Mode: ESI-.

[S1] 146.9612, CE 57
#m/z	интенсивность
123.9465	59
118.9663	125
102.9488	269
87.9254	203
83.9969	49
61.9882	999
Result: Reads as inorganic or metal-containing ion. Estimated probability 0.80. The spectrum may be mixed. Observed at 620 s.

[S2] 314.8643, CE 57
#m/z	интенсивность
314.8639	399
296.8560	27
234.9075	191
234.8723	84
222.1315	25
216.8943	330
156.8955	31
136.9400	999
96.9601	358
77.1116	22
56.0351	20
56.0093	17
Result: Reads as inorganic or metal-containing ion. Estimated probability 0.80. The spectrum may be mixed. Observed at 600 s.

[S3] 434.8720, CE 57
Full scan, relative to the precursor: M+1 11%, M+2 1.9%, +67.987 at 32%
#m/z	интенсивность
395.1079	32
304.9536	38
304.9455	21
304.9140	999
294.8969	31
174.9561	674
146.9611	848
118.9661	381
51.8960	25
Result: Reads as inorganic or metal-containing ion. Estimated probability 0.80. Observed at 624 s.

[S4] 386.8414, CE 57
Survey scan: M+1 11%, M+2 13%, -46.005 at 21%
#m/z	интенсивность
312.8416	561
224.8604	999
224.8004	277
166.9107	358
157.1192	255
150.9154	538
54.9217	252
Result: Reads as inorganic or metal-containing ion. A better scan would help confirm this. Estimated probability 0.78. Observed at 642 s.

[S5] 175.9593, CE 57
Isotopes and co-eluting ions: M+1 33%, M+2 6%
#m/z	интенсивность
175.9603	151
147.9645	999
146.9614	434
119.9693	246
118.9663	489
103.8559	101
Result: Reads as inorganic or metal-containing ion. Estimated probability 0.80. Observed at 620 s.

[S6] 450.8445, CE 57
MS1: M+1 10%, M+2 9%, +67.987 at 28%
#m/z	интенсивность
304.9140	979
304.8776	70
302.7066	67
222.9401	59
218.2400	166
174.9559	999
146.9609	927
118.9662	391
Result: Reads as inorganic or metal-containing ion. Estimated probability 0.80. Observed at 624 s.

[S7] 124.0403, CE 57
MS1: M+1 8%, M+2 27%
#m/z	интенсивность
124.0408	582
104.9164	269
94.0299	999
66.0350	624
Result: Ion C6H6NO2-, likely [M-H]- of C6H7NO2; structure open. Estimated probability 0.89. Observed at 665 s.
Chance of each structure for C6H7NO2 [M-H]-: 5-(hydroxymethyl)-1H-pyrrole-2-carbaldehyde, O=Cc1ccc(CO)[nH]1: 0.26 | 6-(hydroxymethyl)pyridin-3-ol, OCc1ccc(O)cn1: 0.05 | 2-hydroxy-1-(1H-pyrrol-2-yl)ethanone, O=C(CO)c1ccc[nH]1 (in silico): 0.03 | not listed: 0.66
Assigned peaks: m/z 66.0350 C4H4N- (loss of C2H2O2) | m/z 94.0299 C5H4NO- (loss of CH2O) | m/z 124.0408 C6H6NO2- (precursor)

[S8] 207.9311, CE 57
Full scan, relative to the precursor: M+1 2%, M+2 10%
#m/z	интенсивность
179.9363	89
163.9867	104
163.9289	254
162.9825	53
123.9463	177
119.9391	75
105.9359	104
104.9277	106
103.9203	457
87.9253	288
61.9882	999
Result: Reads as inorganic or metal-containing ion. Estimated probability 0.80. Observed at 660 s.

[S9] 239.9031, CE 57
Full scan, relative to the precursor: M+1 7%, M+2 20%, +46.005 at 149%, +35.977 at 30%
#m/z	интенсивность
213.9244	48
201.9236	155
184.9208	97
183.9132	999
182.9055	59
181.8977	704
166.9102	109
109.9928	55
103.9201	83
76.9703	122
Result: Reads as inorganic or metal-containing ion. Estimated probability 0.80. Observed at 656 s.

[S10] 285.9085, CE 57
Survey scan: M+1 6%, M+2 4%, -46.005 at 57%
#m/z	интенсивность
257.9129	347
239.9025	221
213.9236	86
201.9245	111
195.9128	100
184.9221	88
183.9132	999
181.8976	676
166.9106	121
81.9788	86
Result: Reads as inorganic or metal-containing ion. Estimated probability 0.80. Observed at 659 s.

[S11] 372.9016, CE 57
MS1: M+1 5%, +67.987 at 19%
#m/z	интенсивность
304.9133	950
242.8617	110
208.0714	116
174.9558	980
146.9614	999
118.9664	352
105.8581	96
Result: Reads as inorganic or metal-containing ion. Estimated probability 0.80. Observed at 624 s.

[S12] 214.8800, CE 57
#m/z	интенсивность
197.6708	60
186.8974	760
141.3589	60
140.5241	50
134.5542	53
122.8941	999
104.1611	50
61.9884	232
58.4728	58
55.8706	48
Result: Reads as inorganic or metal-containing ion. Estimated probability 0.80. Observed at 603 s.

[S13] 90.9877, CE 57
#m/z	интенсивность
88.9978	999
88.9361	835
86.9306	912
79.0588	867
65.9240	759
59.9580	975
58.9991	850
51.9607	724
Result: Reads as inorganic or metal-containing ion. Estimated probability 0.65. The spectrum may be mixed. Observed at 658 s.

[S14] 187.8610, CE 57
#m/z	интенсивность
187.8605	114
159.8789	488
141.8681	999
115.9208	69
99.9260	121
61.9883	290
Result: Reads as inorganic or metal-containing ion. Estimated probability 0.80. Observed at 606 s.

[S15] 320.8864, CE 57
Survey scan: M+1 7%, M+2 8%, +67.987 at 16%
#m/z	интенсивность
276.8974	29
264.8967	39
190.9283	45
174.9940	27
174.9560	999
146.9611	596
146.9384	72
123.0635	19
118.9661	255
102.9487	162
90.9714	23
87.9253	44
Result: Reads as inorganic or metal-containing ion. Estimated probability 0.80. Observed at 626 s.

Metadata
Acquired on: Thermo Q Exactive HF hybrid Orbitrap
Study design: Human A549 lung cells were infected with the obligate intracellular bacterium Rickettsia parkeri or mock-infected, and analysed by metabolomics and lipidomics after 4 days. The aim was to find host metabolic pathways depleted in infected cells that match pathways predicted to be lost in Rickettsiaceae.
Run type: blank
Project: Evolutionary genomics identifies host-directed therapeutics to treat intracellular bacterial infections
